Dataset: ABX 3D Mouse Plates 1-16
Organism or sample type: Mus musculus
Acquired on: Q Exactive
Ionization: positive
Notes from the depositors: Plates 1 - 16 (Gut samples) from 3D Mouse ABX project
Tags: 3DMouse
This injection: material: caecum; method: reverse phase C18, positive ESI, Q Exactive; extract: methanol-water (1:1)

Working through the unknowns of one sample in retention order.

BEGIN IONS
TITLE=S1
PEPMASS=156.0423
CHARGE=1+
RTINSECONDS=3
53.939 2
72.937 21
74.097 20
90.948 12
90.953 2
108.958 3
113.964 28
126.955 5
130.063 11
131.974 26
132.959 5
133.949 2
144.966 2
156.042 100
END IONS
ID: Likely inorganic or metal-containing ion. This scan alone may not settle the call. (p = 0.77)

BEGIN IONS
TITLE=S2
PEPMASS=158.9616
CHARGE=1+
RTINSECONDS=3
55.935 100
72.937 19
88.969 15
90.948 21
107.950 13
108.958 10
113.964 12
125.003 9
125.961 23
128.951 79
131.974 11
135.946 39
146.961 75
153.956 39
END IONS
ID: Likely inorganic or metal-containing ion. (p = 0.80)

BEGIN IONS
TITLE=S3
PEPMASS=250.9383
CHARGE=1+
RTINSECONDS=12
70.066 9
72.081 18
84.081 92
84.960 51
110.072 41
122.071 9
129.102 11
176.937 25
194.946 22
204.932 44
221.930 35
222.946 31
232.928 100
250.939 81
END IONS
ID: Neutral losses: H2O to 232.928, C2H2O3 to 176.937.

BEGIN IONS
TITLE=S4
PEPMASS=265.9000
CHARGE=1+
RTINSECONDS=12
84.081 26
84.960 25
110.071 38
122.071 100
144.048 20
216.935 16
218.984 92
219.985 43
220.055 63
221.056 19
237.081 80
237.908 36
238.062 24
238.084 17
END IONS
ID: Likely inorganic or metal-containing ion. This scan alone may not settle the call. (p = 0.78)

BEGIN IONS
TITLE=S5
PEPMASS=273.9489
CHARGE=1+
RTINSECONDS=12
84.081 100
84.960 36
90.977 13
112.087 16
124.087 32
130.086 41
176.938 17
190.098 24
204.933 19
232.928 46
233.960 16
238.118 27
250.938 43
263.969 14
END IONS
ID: Likely inorganic or metal-containing ion. This scan alone may not settle the call. (p = 0.69)

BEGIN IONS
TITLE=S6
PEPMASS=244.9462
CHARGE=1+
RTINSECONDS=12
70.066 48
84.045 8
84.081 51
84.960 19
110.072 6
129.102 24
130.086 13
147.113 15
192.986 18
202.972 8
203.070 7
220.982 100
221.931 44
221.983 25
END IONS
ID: Likely inorganic or metal-containing ion. This scan alone may not settle the call. (p = 0.75)

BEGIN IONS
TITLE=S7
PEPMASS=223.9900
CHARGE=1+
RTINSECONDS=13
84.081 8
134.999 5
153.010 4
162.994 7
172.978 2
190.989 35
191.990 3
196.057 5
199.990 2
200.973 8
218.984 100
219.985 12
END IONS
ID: Likely metal adduct ion. (p = 0.58)

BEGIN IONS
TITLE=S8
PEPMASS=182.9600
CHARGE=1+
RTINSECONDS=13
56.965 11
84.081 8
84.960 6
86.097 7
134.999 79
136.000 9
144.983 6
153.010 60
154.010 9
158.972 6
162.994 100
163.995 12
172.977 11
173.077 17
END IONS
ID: No confident match or formula.

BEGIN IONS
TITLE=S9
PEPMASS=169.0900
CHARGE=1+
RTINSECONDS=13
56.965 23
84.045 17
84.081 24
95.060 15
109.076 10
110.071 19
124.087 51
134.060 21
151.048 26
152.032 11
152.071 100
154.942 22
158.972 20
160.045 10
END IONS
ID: Unassigned.

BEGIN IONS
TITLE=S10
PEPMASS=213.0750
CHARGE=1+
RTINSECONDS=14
70.066 27 C4H8N+ (C2H6KN3O2 lost)
72.081 10 C4H10N+ (C2H4KN3O2 lost)
84.044 14 C4H6NO+ (C2H8KN3O lost)
84.081 48 C5H10N+ (CH4KN3O2 lost)
86.097 12 C5H12N+ (CH2KN3O2 lost)
110.071 100 C5H8N3+ (CH6KNO2 lost)
156.077 10 C6H10N3O2+ (H4KN lost)
170.061 9
171.044 9
174.986 9
175.119 9
189.055 21
196.048 32 C6H11KN3O2+ (NH3 lost)
213.075 18 precursor
END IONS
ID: [M+K]+ of C6H14N4O2; a weak lead is Arginine, NC(N)=NCCCC(N)C(=O)O or something close to it. Class: Carboxylic acids and derivatives. This scan alone may not settle the call. (p = 0.54).
Structure candidates for C6H14N4O2 [M+K]+, most likely first: Arginine, NC(N)=NCCCC(N)C(=O)O: 0.30 | something else: 0.70

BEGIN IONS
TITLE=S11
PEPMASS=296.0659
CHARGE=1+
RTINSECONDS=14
86.097 17 C5H12N+
104.107 100 C5H14NO+ choline
105.110 3
236.993 30 C5H11KO6P+ from *CCOP(=O)([O-])OCC(O)CO
296.066 25 precursor
END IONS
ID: Likely Glycero-3-phosphocholine, C[N+](C)(C)CCOP(=O)([O-])OCC(O)CO (C8H20NO6P, [M+K]+). Class: Glycerophospholipids. (p = 0.87).
Structure candidates for C8H20NO6P [M+K]+, most likely first: Glycero-3-phosphocholine, C[N+](C)(C)CCOP(=O)([O-])OCC(O)CO: 0.87 | something else: 0.13

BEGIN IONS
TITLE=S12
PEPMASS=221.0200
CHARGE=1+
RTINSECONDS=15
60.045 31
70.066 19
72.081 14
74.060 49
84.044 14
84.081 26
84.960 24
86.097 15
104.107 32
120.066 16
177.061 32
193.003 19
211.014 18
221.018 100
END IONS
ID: Unknown.

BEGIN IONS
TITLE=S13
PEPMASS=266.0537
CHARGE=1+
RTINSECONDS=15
70.065 5 C4H8N+ (C5H5KN2O4 lost)
84.081 17 C5H10N+ (C4H3KN2O4 lost)
86.097 5 C5H12N+ (C4HKN2O4 lost)
98.975 5
122.071 21 C6H8N3+ (C3H5KO4 lost)
134.033 100
137.107 16 C8H13N2+ (CKNO4 lost)
144.048 7
150.007 24 C4H5KN3O+ (C5H8O3 lost)
158.997 6 C6H4KN2O+ (C3H9NO3 lost)
162.992 5 C5H4KN2O2+ (C4H9NO2 lost)
177.007 5 C6H6KN2O2+ (C3H7NO2 lost)
221.165 5
266.053 25 precursor
END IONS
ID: C9H13KN3O4+; most likely C9H13N3O4 as [M+K]+. No structure assigned. (p = 0.77).
Structure candidates for C9H13N3O4 [M+K]+, most likely first: Deoxycytidine, N=c1ccn(C2CC(O)C(CO)O2)c(O)n1: 0.26 | something else: 0.74

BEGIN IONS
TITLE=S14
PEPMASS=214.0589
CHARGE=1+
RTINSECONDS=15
70.066 48 C4H8N+ (C2H5KN2O3 lost)
72.081 29 C4H10N+ (C2H3KN2O3 lost)
84.045 20 C4H6NO+ (C2H7KN2O2 lost)
84.081 70 C5H10N+ (CH3KN2O3 lost)
84.960 32
86.097 17 C5H12N+ (CHKN2O3 lost)
110.071 100 C5H8N3+ (CH5KO3 lost)
156.077 12 C6H10N3O2+ (H3KO lost)
156.975 12
158.928 16
176.939 36
189.055 24
204.933 13
207.066 12
END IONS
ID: [M+K]+ of C6H13N3O3; best candidate, uncertain: Citrulline, NC(=O)NCCCC(N)C(=O)O. (p = 0.55).
Structure candidates for C6H13N3O3 [M+K]+, most likely first: Citrulline, NC(=O)NCCCC(N)C(=O)O: 0.55 | something else: 0.45

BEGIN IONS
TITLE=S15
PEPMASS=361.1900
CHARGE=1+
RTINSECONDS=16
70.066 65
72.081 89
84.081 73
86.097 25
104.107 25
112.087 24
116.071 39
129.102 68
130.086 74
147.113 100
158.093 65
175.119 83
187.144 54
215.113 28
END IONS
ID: Candidate ion formulas, none certain: C15H29N4O4S+ (score 0.25, explains 93%). By mass alone: 158.093 C6H12N3O2+, 147.113 C6H15N2O2+, 130.086 C6H12NO2+, 129.102 C6H13N2O+, 116.071 C5H10NO2+, 112.087 C5H10N3+, 104.107 C5H14NO+, 86.097 C5H12N+, 84.081 C5H10N+, 72.081 C4H10N+, 70.066 C4H8N+.
